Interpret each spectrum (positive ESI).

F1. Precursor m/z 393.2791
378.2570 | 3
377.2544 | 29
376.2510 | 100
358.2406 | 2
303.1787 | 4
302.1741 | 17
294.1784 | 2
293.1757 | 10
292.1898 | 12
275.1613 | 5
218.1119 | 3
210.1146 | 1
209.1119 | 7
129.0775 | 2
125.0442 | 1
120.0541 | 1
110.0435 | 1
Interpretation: Losses from the precursor: NH3 to 376.2510. Formula candidates: C19H41N2O4S+ (score 0.36, explains 27%). Eluted at 4.4 min.

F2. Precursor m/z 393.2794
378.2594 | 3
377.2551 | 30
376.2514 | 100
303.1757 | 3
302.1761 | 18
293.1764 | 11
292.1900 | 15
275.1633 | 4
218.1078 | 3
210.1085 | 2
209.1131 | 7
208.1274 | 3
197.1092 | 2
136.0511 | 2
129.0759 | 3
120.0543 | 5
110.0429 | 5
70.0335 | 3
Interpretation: Losses from the precursor: NH3 to 376.2514. Formula candidates: C19H41N2O4S+ (score 0.36, explains 30%). Eluted at 4.4 min.

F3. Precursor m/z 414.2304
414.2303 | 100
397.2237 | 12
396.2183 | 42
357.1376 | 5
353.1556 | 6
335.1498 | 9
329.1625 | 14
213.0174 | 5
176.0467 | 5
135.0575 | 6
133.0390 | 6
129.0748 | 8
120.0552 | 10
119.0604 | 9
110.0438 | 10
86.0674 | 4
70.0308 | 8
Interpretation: Losses from the precursor: H2O to 396.2183. Small ions: 119.0604 C7H7N2+. Eluted at 4.8 min.

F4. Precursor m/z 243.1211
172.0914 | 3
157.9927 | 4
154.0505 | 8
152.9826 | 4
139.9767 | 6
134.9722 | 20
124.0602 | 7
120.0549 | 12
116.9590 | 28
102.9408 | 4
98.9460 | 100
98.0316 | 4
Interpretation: No confident match or formula. Eluted at 5.1 min.

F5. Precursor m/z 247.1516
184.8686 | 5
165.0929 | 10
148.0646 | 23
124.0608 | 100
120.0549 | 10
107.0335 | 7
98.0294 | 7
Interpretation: Unknown. Eluted at 6.3 min.

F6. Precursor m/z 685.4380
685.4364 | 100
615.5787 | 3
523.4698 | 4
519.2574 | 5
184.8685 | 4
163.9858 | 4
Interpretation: The ion is C42H63NaO4P+. Another ion of the same compound would help confirm this. Eluted at 6.4 min.

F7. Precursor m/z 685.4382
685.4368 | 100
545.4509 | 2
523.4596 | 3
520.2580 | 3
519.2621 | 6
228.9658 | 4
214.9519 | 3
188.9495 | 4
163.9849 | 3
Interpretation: The ion is C42H63NaO4P+. Another ion of the same compound would help confirm this. Eluted at 6.4 min.

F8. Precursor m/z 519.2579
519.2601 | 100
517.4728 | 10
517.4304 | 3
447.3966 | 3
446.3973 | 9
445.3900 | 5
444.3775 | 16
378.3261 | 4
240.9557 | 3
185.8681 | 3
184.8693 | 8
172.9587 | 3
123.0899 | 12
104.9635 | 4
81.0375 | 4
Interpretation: Tentative composition C27H34F3N4O3+. A better scan would help confirm this. Eluted at 6.5 min.

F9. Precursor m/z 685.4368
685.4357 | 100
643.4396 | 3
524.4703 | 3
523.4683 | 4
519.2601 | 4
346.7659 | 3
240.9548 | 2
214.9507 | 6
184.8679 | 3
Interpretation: The ion is C42H63NaO4P+. Another ion of the same compound would help confirm this. Eluted at 6.5 min.

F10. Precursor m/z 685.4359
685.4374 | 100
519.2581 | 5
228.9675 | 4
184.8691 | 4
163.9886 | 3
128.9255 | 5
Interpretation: Tentative composition C42H63NaO4P+. Another ion of the same compound would help confirm this. Eluted at 6.5 min.

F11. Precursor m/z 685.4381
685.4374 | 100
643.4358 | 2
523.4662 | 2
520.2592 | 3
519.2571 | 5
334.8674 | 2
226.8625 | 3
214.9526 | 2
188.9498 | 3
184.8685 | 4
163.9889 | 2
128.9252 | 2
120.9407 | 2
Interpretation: Tentative composition C42H63NaO4P+. Another ion of the same compound would help confirm this. Eluted at 6.5 min.

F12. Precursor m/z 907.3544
907.3546 | 100 = C42H60NaO20+ (precursor)
886.3779 | 1
515.1921 | 1
247.1536 | 1 = C12H23O5+
124.0600 | 1
Interpretation: Tentative composition C42H60NaO20+. A better scan would help confirm this. Eluted at 6.6 min.

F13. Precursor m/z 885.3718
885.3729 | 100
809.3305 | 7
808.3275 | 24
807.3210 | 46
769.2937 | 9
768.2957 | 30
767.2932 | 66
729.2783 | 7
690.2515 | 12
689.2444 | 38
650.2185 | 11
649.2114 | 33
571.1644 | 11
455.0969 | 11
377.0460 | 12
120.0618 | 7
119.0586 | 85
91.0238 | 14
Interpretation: Tentative composition C42H61O20+. Another ion of the same compound would help confirm this. Eluted at 6.6 min.

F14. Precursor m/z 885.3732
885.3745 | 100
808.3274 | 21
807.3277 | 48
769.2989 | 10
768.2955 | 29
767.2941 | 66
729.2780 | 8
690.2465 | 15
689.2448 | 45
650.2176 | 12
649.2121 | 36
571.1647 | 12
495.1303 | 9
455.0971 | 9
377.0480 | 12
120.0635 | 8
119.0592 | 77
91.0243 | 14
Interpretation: Tentative composition C42H61O20+. Another ion of the same compound would help confirm this. Eluted at 6.6 min.

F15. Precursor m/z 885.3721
885.3724 | 100 = C42H61O20+ (precursor)
809.3239 | 8 = C39H53O18+ (C3H8O2 lost)
808.3257 | 20
807.3251 | 46 = C36H55O20+ (C6H6 lost)
769.2952 | 8
768.2983 | 30
767.2923 | 62 = C40H47O15+
729.2764 | 11
690.2478 | 13
689.2454 | 38
650.2128 | 12
649.2126 | 34 = C31H37O15+
571.1658 | 14 = C25H31O15+
495.1335 | 8 = C19H27O15+
455.0990 | 6 = C23H19O10+
377.0493 | 21 = C17H13O10+
119.0588 | 74
91.0249 | 8
Interpretation: Tentative composition C42H61O20+. Another ion of the same compound would help confirm this. Eluted at 6.6 min.

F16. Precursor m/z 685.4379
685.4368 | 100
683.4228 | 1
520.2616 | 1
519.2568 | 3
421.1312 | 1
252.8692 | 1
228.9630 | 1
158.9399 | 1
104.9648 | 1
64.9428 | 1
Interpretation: Tentative composition C42H63NaO4P+. Another ion of the same compound would help confirm this. Eluted at 6.9 min.

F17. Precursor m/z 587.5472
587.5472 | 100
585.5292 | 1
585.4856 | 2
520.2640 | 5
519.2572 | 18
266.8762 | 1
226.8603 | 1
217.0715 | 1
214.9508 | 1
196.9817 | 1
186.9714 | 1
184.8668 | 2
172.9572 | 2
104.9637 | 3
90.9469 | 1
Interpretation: Reads as inorganic or metal-containing ion. A better scan would help confirm this. Eluted at 7.0 min.

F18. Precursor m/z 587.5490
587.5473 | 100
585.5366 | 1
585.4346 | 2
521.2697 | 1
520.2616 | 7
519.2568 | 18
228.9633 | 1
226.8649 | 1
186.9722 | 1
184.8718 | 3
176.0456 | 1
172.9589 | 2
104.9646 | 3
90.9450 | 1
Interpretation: Reads as inorganic or metal-containing ion. A better scan would help confirm this. Eluted at 7.0 min.

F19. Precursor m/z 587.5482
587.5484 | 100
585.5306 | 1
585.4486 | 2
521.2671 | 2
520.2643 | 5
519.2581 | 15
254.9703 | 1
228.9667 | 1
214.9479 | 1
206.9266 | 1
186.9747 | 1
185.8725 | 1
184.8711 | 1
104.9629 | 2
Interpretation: Reads as inorganic or metal-containing ion. A better scan would help confirm this. Eluted at 7.0 min.

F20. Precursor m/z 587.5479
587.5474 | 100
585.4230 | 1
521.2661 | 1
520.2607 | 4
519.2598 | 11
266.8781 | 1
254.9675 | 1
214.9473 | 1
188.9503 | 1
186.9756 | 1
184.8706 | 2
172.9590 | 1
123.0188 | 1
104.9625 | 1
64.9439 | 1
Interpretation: Reads as inorganic or metal-containing ion. A better scan would help confirm this. Eluted at 7.1 min.

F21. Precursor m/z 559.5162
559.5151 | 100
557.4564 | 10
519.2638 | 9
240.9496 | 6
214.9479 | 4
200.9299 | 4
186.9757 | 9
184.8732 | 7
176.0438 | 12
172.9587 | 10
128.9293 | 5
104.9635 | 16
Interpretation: Reads as inorganic or metal-containing ion. Eluted at 7.2 min.

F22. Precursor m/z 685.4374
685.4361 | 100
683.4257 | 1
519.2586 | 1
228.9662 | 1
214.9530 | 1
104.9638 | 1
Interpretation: Tentative composition C42H63NaO4P+. Another ion of the same compound would help confirm this. Eluted at 7.3 min.

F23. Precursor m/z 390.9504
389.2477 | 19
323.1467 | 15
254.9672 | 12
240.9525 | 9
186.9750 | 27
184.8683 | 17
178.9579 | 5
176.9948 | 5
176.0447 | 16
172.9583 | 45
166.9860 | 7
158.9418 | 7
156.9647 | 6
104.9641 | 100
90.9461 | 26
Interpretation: Reads as inorganic or metal-containing ion. Eluted at 7.6 min.

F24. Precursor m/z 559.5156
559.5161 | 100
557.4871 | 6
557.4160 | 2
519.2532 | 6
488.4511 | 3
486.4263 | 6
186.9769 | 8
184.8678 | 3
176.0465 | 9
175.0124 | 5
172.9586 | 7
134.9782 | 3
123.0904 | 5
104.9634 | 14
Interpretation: Reads as inorganic or metal-containing ion. A better scan would help confirm this. Eluted at 7.6 min.

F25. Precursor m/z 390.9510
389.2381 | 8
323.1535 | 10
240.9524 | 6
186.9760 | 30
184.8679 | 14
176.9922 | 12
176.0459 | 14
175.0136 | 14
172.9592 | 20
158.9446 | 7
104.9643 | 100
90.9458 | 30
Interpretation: Reads as inorganic or metal-containing ion. Eluted at 7.7 min.

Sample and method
Sample origin: Paenibacillus
MS platform: impact HD
Medium: Nutrient Broth
Material: bacterial culture extract
Time: 48 h
Project: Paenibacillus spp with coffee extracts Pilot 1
Tags: Paenibacillus, Coffee
MassIVE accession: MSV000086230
